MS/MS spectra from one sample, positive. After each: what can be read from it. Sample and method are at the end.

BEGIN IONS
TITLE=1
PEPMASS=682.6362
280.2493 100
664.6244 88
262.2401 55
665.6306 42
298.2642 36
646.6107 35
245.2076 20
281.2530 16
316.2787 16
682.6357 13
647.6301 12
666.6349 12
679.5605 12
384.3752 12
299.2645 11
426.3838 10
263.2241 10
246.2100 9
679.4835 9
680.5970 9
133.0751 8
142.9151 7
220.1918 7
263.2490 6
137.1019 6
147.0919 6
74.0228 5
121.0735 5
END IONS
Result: Ion formula C42H84NO5+; adduct and structure open. Eluted at 11.6 min.

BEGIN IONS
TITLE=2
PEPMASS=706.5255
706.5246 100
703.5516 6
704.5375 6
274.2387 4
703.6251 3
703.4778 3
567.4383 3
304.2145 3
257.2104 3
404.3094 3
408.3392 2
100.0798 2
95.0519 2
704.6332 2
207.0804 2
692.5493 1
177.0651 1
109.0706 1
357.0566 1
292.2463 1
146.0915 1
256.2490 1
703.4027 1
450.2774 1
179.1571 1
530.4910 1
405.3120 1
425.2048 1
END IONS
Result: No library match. No formula scored well. Mass differences fit C6H8O6 to 530.4910. Eluted at 8.3 min.

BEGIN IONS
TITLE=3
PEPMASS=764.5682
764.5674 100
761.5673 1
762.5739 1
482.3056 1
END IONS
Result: Tentative composition C42H79NNaO9+. Another ion of the same compound would help confirm this. Eluted at 8.8 min.

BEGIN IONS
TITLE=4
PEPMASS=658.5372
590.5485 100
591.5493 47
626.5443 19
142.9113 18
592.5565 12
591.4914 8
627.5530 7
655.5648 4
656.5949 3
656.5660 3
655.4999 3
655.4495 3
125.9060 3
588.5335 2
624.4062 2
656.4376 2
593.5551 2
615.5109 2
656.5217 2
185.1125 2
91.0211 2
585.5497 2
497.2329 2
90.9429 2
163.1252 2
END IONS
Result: Likely inorganic or metal-containing ion. Eluted at 10.8 min.

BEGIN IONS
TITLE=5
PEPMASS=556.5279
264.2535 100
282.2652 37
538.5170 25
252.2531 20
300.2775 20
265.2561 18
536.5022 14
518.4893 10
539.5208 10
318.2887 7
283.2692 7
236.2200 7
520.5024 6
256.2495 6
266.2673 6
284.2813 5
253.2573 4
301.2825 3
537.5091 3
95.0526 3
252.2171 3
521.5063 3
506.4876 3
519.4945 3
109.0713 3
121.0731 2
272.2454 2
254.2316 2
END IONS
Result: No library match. Ranked ion formulas (unconfirmed): C36H66N3O+, score 0.08. Eluted at 9.3 min.

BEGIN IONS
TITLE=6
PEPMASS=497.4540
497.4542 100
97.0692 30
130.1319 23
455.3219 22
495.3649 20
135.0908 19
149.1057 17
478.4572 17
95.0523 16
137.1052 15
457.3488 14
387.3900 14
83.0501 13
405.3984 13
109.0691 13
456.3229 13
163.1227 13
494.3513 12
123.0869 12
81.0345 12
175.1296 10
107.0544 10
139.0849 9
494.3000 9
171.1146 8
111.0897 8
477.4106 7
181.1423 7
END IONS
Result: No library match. No formula scored well. Eluted at 8.6 min.

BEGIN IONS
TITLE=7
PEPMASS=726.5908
262.2379 100 C14H32NO3+
263.2410 19
546.5215 17 C36H68NO2+
280.2503 14
708.5812 8 C42H78NO7+ (H2O lost)
250.2373 7
528.5124 6 C36H66NO+
547.5257 6
709.5828 4
281.2542 3
284.2806 3
529.5151 3
424.3171 3
134.0696 3
264.2475 2
245.2090 2
530.5240 2
516.5130 2
724.5872 2
723.5867 2
548.5316 1
425.3184 1
531.5316 1
END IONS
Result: Tentative composition C42H80NO8+. Eluted at 9.1 min.

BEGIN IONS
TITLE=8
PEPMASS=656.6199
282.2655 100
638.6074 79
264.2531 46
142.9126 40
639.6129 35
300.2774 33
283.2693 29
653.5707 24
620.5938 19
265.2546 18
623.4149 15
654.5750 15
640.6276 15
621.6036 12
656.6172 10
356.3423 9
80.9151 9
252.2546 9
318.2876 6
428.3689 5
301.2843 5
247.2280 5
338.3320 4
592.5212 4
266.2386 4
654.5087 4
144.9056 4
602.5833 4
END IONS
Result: Tentative composition C40H82NO5+. Some main peaks are unassigned, so the spectrum may be mixed. Eluted at 11.2 min.

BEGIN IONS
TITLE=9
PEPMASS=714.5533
262.2380 100 C14H32NO3+
150.0659 36
414.2951 33
263.2416 22
516.4732 17
534.4889 17 C34H64NO3+
250.2382 16
714.5436 12 precursor
711.5463 11
712.5198 10
280.2513 9
535.4840 9 C38H63O+
264.2523 9
517.4818 9 C31H65O5+
386.2985 8
121.0348 8
245.2100 8 C14H29O3+
504.4734 7 C33H62NO2+
712.4728 7
711.5021 7
415.2943 7
696.5438 7 C40H74NO8+ (H2O lost)
554.4785 7 C33H64NO5+
518.4893 6 C34H64NO2+
281.2508 6
272.2464 6
477.3667 6
135.0908 5
END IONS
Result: Likely formula C40H75NO9 ([M+H]+, ion C40H76NO9+). Eluted at 8.3 min.

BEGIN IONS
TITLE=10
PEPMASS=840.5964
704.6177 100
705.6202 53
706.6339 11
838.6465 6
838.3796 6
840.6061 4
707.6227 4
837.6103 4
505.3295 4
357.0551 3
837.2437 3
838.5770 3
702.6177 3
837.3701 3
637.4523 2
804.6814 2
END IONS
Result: Tentative composition C50H83NO7P+. Eluted at 11.6 min.

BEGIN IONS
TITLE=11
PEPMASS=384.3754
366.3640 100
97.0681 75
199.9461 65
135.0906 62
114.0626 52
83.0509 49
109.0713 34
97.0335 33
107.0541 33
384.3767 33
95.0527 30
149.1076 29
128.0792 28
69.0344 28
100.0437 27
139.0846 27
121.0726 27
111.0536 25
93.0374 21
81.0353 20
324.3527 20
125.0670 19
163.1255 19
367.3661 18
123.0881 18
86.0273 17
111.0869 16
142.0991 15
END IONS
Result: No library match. No formula scored well. Mass differences fit C2H4O2 to 324.3527. Eluted at 8.7 min.

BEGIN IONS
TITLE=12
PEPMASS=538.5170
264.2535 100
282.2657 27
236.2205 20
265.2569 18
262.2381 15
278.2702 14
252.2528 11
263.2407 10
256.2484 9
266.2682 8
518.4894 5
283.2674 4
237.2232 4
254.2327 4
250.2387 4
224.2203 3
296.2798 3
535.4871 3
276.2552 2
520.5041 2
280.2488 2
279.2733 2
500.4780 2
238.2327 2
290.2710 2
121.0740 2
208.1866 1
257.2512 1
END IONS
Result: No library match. Ranked ion formulas (unconfirmed): C36H64N3+, score 0.17. Eluted at 9.2 min.

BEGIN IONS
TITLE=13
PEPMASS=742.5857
262.2379 100 C14H32NO3+
544.5060 23 C36H66NO2+
263.2410 20
562.5174 17 C36H68NO3+
280.2491 12
250.2371 10
545.5090 10
563.5206 7
300.2767 6
546.5203 6 C36H68NO2+
724.5747 6 C42H78NO8+ (H2O lost)
532.5059 6 C35H66NO2+
245.2100 4 C14H29O3+
233.2087 4
725.5765 4
281.2538 3
264.2464 2
547.5234 2
533.5098 2
251.2397 2
134.0694 2
424.3144 2
282.2654 2
121.0729 1
564.5256 1
135.0897 1
234.2124 1
301.2797 1
END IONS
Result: Tentatively the lipid HexCer 36:2;O3 (C42H79NO9, [M+H]+). Eluted at 8.8 min.

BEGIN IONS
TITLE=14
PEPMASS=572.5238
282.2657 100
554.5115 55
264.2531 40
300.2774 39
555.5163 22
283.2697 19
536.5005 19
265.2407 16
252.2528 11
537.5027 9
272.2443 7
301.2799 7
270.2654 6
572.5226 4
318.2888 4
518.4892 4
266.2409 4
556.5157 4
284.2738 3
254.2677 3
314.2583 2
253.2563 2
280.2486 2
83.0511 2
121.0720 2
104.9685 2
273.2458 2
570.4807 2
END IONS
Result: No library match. No formula scored well. Mass differences fit H2O to 554.5115, 2 H2O to 536.5005. Eluted at 9.0 min.

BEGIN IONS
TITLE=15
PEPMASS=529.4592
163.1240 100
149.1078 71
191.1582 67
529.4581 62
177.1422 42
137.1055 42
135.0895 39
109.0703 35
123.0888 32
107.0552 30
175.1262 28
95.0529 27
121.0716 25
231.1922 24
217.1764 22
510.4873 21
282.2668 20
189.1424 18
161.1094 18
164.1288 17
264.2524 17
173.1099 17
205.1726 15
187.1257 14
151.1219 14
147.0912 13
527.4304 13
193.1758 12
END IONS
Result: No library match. No formula scored well. Eluted at 8.7 min.

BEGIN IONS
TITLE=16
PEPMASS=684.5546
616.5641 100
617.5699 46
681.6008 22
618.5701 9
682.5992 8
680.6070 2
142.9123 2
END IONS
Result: Likely inorganic or metal-containing ion. Eluted at 11.3 min.

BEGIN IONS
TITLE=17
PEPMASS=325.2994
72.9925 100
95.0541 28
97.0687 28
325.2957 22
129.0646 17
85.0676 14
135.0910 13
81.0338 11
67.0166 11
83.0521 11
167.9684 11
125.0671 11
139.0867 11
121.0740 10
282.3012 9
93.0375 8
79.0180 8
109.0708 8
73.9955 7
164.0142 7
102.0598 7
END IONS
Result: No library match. No formula scored well. Eluted at 8.4 min.

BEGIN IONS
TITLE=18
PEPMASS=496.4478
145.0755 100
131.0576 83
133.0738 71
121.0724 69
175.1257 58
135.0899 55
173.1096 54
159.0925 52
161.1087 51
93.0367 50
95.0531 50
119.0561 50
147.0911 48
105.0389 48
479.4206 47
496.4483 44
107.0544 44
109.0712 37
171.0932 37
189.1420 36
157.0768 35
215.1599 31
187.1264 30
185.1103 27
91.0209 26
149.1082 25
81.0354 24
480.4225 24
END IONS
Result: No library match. Ranked ion formulas (unconfirmed): C29H58N3O3+, score 0.35. Eluted at 9.2 min.

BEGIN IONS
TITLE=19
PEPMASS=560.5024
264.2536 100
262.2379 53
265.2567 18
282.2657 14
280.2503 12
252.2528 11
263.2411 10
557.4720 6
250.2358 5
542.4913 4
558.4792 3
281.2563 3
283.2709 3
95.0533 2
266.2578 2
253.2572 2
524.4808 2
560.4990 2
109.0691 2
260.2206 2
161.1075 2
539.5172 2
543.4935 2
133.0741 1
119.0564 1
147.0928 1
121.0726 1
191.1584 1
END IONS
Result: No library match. Ranked ion formulas (unconfirmed): C31H66N3O5+, score 0.24. Eluted at 9.0 min.

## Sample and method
Organism: Rivulariaceae (cyanobacteria)
Acquired on: maXis
Preparation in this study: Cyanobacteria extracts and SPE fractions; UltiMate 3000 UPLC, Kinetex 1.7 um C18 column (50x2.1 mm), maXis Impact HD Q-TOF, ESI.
Sample: method: C18 reversed phase LC-MS/MS, maXis Q-TOF, ESI
Study: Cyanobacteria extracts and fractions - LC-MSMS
Keywords: Rivulariaceae, Cyanobacteria
Repository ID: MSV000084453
